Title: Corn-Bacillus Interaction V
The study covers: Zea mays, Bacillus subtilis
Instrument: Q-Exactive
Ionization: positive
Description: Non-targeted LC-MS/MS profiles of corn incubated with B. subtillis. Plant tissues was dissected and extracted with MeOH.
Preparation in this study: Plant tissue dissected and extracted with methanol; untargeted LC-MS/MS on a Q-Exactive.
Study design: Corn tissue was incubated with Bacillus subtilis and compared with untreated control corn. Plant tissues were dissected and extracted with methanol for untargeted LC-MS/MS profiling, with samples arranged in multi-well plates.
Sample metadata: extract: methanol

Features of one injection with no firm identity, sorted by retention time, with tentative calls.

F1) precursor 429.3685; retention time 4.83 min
90.9767 ... 13; 116.0706 ... 44 (C5H10NO2+); 117.0749 ... 3; 158.0814 ... 18 (C7H12NO3+); 158.9640 ... 12; 226.9514 ... 11; 352.2857 ... 11 (C21H38NO3+ loss of C3H11NO); 370.2950 ... 20 (C21H40NO4+ loss of C3H9N); 371.3019 ... 5; 429.3687 ... 100 (C24H49N2O4+ (precursor))
Annotation?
Ion formula probably C24H49N2O4+. Class: Carboxylic acids and derivatives. Estimated probability 0.69.

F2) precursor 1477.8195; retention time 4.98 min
84.0452 ... 34 (C4H6NO+); 86.0966 ... 41 (C5H12N+); 101.0717 ... 18 (C4H9N2O+); 102.0560 ... 32; 115.0866 ... 100 (C5H11N2O+); 136.0760 ... 45 (C8H10NO+); 198.1261 ... 11; 226.1183 ... 62 (C10H16N3O3+); 247.1089 ... 15; 264.1371 ... 10
Identity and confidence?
Ion C73H113N12O20+, likely [M+H]+ of C73H112N12O20; structure open. Class: Peptidomimetics. Estimated probability 0.99.
Ranked candidates for C73H112N12O20 [M+H]+: CCC(C)CCCCCCCCCCC(O)CC(=O)NC(CCC(=O)O)C(=O)NC(CCCN)C(=O)NC1Cc2ccc(cc2)OC(=O)C(C(C)CC)NC(=O)C(Cc2ccc(O)cc2)NC(=O)C(CCC(N)=O)NC(=O)C2CCCN2C(=O)C(C)NC(=O)C(CCC(=O)O)NC(=O)C(C(C)O)NC1=O (0.30); CCCCCCCCCCCCCCC(O)CC(=O)NC(CCC(=O)O)C(=O)NC(CCCN)C(=O)NC1Cc2ccc(cc2)OC(=O)C(C(C)CC)NC(=O)C(Cc2ccc(O)cc2)NC(=O)C(CCC(N)=O)NC(=O)C2CCCN2C(=O)C(C)NC(=O)C(CCC(=O)O)NC(=O)C(C(C)O)NC1=O (0.07); SNA-60-367-4, CCC1NC(=O)C(CCC(=O)O)NC(=O)C(C(C)O)NC(=O)C(NC(=O)C(CCCN)NC(=O)C(CCC(=O)O)NC(=O)CC(O)CCCCCCCCCCC(C)C)Cc2ccc(cc2)OC(=O)C(C(C)CC)NC(=O)C(Cc2ccc(O)cc2)NC(=O)C(CCC(N)=O)NC(=O)C2CCCN2C1=O (0.06); CCC(C)C1NC(=O)C(Cc2ccc(O)cc2)NC(=O)C(CCC(N)=O)NC(=O)C2CCCN2C(=O)C(C)NC(=O)C(CCC(=O)O)NC(=O)C(C(C)O)NC(=O)C(NC(=O)C(CCCN)NC(=O)C(CCC(=O)O)NC(=O)CC(O)CCCCCCCCCCCC(C)C)Cc2ccc(cc2)OC1=O (in silico) (0.05); not listed (0.52)

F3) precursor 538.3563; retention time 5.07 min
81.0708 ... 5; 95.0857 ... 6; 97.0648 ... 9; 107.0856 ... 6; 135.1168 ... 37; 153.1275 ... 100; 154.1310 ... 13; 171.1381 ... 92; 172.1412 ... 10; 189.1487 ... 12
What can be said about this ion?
Small ions: 171.1381 C10H19O2+, 153.1275 C10H17O+, 135.1168 C10H15+, 107.0856 C8H11+, 97.0648 C6H9O+, 95.0857 C7H11+. Tentative formulas, best first: C30H52NO5S+ 0.36. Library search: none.

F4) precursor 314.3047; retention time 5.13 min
86.0610 ... 6 (C4H8NO+); 88.0766 ... 5 (C4H10NO+); 100.0757 ... 15 (C5H10NO+); 106.0510 ... 7; 106.0872 ... 6 (C4H12NO2+); 296.2629 ... 5; 296.2941 ... 100 (C19H38NO+ loss of H2O); 297.2977 ... 25; 298.3099 ... 4; 314.3047 ... 35 (C19H40NO2+ (precursor))
Annotation?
Ion formula probably C19H40NO2+. This ion alone may not settle the call. Estimated probability 0.52.

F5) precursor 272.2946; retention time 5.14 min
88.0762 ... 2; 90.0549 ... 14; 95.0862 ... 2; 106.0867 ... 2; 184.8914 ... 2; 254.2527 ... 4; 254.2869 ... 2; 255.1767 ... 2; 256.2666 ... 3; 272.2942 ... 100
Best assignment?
Ion formula probably C17H38NO+. This scan alone may not settle the call.

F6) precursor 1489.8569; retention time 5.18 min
84.0446 ... 39 (C4H6NO+); 86.0974 ... 46 (C5H12N+); 101.0717 ... 12 (C4H9N2O+); 102.0560 ... 26; 115.0880 ... 100; 124.1127 ... 15 (C8H14N+); 136.0757 ... 50 (C8H10NO+); 226.1187 ... 80 (C10H16N3O3+); 231.1001 ... 10; 249.1640 ... 22 (C19H21+)
Identity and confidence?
The ion is C75H117N12O19+. Class: Peptidomimetics. Estimated probability 0.91.

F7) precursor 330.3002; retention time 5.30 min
88.0758 ... 100 (C4H10NO+); 91.0542 ... 36 (C7H7+); 106.0500 ... 25 (C3H8NO3+); 106.0863 ... 54 (C4H12NO2+); 124.0869 ... 57; 165.1137 ... 45; 207.1240 ... 74; 269.2473 ... 33 (C17H33O2+ loss of C2H7NO); 291.2280 ... 33; 330.3043 ... 35 (C19H40NO3+ (precursor))
What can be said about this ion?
Ion formula probably C19H40NO3+. Estimated probability 0.83.
Ranked candidates for C19H39NO3 [M+H]+: N,N-bis(2-hydroxyethyl)pentadecanamide, CCCCCCCCCCCCCCC(=O)N(CCO)CCO (0.37); not listed (0.63)

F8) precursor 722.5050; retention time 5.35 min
85.1013 ... 25 (C6H13+); 87.0444 ... 24 (C4H7O2+); 89.0598 ... 100 (C4H9O2+); 95.0867 ... 11; 121.0664 ... 14; 133.0860 ... 52 (C6H13O3+); 177.1123 ... 24 (C8H17O4+); 247.2095 ... 19; 291.2316 ... 36 (C19H31O2+); 551.5045 ... 31 (C35H67O4+)
Which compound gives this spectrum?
Tentatively CCCCCCCCCc1ccc(OCCOCCOCCOCCOCCOCCOCCOCCOCCOCCOCCO)cc1 or a related isomer (C37H68O12, [M+NH4]+). Class: Phenol ethers. Estimated probability 0.52.
Ranked candidates for C37H68O12 [M+NH4]+: CCCCCCCCCc1ccc(OCCOCCOCCOCCOCCOCCOCCOCCOCCOCCOCCO)cc1 (0.37); CCCCCCC(C)(C)c1ccc(OCCOCCOCCOCCOCCOCCOCCOCCOCCOCCOCCO)cc1 (0.11); CCC(C)CCC(CC)c1ccc(OCCOCCOCCOCCOCCOCCOCCOCCOCCOCCOCCO)cc1 (0.06); not listed (0.46)

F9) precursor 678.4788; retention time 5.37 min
85.1014 ... 21 (C6H13+); 87.0450 ... 16 (C4H7O2+); 89.0597 ... 100 (C4H9O2+); 121.0663 ... 16; 133.0861 ... 68 (C6H13O3+); 177.1151 ... 18 (C11H15NO+•); 247.2059 ... 17 (C17H27O+); 291.2360 ... 29; 447.3573 ... 10; 551.5036 ... 20
Identity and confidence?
Tentatively CCCCCCCCCc1ccc(OCCOCCOCCOCCOCCOCCOCCOCCOCCOCCO)cc1 or a related isomer (C35H64O11, [M+NH4]+). Estimated probability 0.52.
Ranked candidates for C35H64O11 [M+NH4]+: CCCCCCCCCc1ccc(OCCOCCOCCOCCOCCOCCOCCOCCOCCOCCO)cc1 (0.17); CCCCCCC(C)(C)c1ccc(OCCOCCOCCOCCOCCOCCOCCOCCOCCOCCO)cc1 (0.14); CC(C)CC(C)CC(C)c1ccc(OCCOCCOCCOCCOCCOCCOCCOCCOCCOCCO)cc1 (0.06); not listed (0.63)

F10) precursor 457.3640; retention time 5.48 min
86.0965 ... 100 (C5H12N+); 87.0997 ... 5; 132.1019 ... 89 (C6H14NO2+); 133.1054 ... 7; 143.1179 ... 26 (C7H15N2O+); 189.1234 ... 19 (C8H17N2O3+); 280.2631 ... 17 (C18H34NO+); 298.2735 ... 24 (C18H36NO2+); 326.2686 ... 32 (C19H36NO3+); 327.2717 ... 9
Which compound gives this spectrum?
Ion C25H49N2O5+, likely [M+H]+ of C25H48N2O5; structure open. Estimated probability 0.78.

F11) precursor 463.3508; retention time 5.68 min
85.0736 ... 2; 109.8412 ... 2; 129.9247 ... 1; 173.0852 ... 2; 350.2667 ... 36 (C19H37NNaO3+); 351.2769 ... 10; 452.4839 ... 2; 463.3510 ... 100 (C25H48N2NaO4+ (precursor))
What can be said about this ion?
Ion C25H48N2NaO4+, likely [M+Na]+ of C25H48N2O4; structure open. Class: Carboxylic acids and derivatives. This ion alone may not settle the call. Estimated probability 0.86.

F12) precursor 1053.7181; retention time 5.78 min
84.0445 ... 18 (C4H6NO+); 86.0966 ... 100 (C5H12N+); 199.1802 ... 27 (C11H23N2O+); 201.1232 ... 18 (C9H17N2O3+); 227.1757 ... 28 (C12H23N2O2+); 299.0613 ... 22; 352.2480 ... 21 (C20H34NO4+); 370.2587 ... 22 (C20H36NO5+); 441.2717 ... 16; 685.4506 ... 35
Annotation?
Ion C53H97N8O13+, likely [M+NH4]+ of C53H93N7O13; structure open. Class: Peptidomimetics. Estimated probability 0.89.
Ranked candidates for C53H93N7O13 [M+NH4]+: Surfactin C, CC(C)CCCCCCCCCC1CC(O)=NC(CCC(=O)O)C(O)=NC(CC(C)C)C(O)=NC(CC(C)C)C(O)=NC(C(C)C)C(O)=NC(CC(=O)O)C(O)=NC(CC(C)C)C(O)=NC(CC(C)C)C(=O)O1 (0.11); CCCCCCCCCCCCC1CC(=O)NC(CCC(=O)O)C(=O)NC(CC(C)C)C(=O)NC(CC(C)C)C(=O)NC(C(C)C)C(=O)NC(CC(=O)O)C(=O)NC(CC(C)C)C(=O)NC(CC(C)C)C(=O)O1 (0.10); CCC(C)CCCCCCCCC1CC(=O)NC(CCC(=O)O)C(=O)NC(CC(C)C)C(=O)NC(CC(C)C)C(=O)NC(C(C)C)C(=O)NC(CC(=O)O)C(=O)NC(CC(C)C)C(=O)NC(C(C)CC)C(=O)O1 (0.06); CC(C)CCCCCCCCCCC1OC(=O)C(CC(C)C)NC(=O)C(CC(C)C)NC(=O)C(CC(=O)O)NC(=O)C(C(C)C)NC(=O)C(CC(C)C)NC(=O)C(CC(C)C)NC(=O)C(CCC(=O)O)NC1=O (0.06); not listed (0.67)

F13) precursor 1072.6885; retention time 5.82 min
320.2346 ... 14 (C21H31NNa+); 391.2658 ... 37 (C16H35N6O5+); 399.1635 ... 5; 405.2881 ... 5 (C25H38N2NaO+); 464.2632 ... 5; 481.2710 ... 23; 594.3535 ... 5; 707.4412 ... 7 (C31H64N4NaO12+); 847.5323 ... 5; 1072.6841 ... 100 (C54H95N7NaO13+ (precursor))
Annotation?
[M+Na]+ of C54H95N7O13; probably Surfactin D, CC(C)CCCCCCCCCCC1CC(=O)NC(CCC(=O)O)C(=O)NC(CC(C)C)C(=O)NC(CC(C)C)C(=O)NC(C(C)C)C(=O)NC(CC(=O)O)C(=O)NC(CC(C)C)C(=O)NC(CC(C)C)C(=O)O1 or a near isomer. Estimated probability 0.77.
Ranked candidates for C54H95N7O13 [M+Na]+: Surfactin D, CC(C)CCCCCCCCCCC1CC(=O)NC(CCC(=O)O)C(=O)NC(CC(C)C)C(=O)NC(CC(C)C)C(=O)NC(C(C)C)C(=O)NC(CC(=O)O)C(=O)NC(CC(C)C)C(=O)NC(CC(C)C)C(=O)O1 (0.22); CCCC1NC(=O)C(CCC(=O)O)NC(=O)CC(CCCCCCCCCCCC(C)C)OC(=O)C(C(C)C)NC(=O)C(CC(C)C)NC(=O)C(CC(=O)O)NC(=O)C(CC(C)C)NC(=O)C(CC(C)C)NC1=O (0.04); CCC(C)CCCCCCCCC1CC(=O)NC(CCC(=O)OC)C(=O)NC(CC(C)C)C(=O)NC(CC(C)C)C(=O)NC(C(C)C)C(=O)NC(CC(=O)O)C(=O)NC(CC(C)C)C(=O)NC(CC(C)C)C(=O)O1 (0.04); not listed (0.70)

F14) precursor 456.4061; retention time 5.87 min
119.0855 ... 12 (C9H11+); 157.0498 ... 21 (C7H9O4+); 181.0494 ... 16; 226.2531 ... 49 (C15H32N+); 244.2635 ... 100 (C15H34NO+); 245.2672 ... 18; 382.3315 ... 49 (C23H44NO3+ loss of C4H10O); 383.3361 ... 14; 438.3939 ... 14 (C27H52NO3+ loss of H2O); 456.4041 ... 39 (C27H54NO4+ (precursor))
What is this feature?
Ion formula probably C27H54NO4+. Estimated probability 0.72.

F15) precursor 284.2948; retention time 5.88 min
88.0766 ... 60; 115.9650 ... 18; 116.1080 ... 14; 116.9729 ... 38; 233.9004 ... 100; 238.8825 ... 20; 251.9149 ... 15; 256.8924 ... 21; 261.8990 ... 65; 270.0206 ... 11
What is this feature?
Reads as inorganic or metal-containing ion. Possibly formed in the source. Estimated probability 0.80.

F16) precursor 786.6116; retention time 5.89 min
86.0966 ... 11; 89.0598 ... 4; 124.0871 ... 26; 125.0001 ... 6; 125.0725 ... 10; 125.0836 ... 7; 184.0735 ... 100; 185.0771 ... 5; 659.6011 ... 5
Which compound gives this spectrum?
Small ions: 124.0871 C6H10N3+, 86.0966 C5H12N+. No confident formula. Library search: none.

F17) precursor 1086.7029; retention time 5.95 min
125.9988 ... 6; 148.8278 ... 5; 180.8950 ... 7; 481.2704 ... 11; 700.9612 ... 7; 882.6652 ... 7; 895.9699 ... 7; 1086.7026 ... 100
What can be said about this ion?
The ion is C55H97N7NaO13+. This ion alone may not settle the call.

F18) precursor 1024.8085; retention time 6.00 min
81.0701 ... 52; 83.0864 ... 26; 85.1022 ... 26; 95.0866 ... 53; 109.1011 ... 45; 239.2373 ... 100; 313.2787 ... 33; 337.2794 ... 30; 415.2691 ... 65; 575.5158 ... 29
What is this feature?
Small ions: 109.1011 C8H13+, 81.0701 C6H9+. No confident formula. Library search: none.

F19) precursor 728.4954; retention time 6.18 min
81.0701 ... 100 (C6H9+); 93.0699 ... 44 (C7H9+); 95.0857 ... 94 (C7H11+); 107.0855 ... 54 (C8H11+); 109.1013 ... 58 (C8H13+); 121.1013 ... 49 (C9H13+); 135.1171 ... 35 (C10H15+); 575.5023 ... 61 (C37H67O4+); 599.5067 ... 50; 601.5189 ... 71
What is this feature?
Ion C39H70NO11+, likely [M+NH4]+ of C39H66O11; structure open. Estimated probability 0.73.

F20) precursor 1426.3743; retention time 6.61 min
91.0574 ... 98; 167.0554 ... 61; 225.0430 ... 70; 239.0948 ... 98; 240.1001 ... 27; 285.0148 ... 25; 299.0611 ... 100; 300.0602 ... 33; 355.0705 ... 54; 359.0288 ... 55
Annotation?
Reads as siloxane background ion. Estimated probability 0.95.

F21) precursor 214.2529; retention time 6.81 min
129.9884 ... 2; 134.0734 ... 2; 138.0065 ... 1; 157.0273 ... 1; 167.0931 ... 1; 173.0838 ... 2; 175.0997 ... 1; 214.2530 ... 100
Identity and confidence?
Ion formula probably C14H32N+.
